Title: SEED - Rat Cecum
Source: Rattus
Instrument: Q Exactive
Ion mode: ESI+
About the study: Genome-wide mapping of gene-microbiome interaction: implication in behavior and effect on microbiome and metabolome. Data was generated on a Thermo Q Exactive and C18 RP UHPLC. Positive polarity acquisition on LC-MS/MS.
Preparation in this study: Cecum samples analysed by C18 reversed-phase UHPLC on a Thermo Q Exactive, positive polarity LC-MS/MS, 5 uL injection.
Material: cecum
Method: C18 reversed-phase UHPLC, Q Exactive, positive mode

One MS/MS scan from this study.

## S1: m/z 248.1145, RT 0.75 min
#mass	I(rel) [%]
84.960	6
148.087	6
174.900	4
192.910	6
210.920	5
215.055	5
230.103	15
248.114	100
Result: Tentative composition C11H14N5O2+. A better scan would help confirm this.
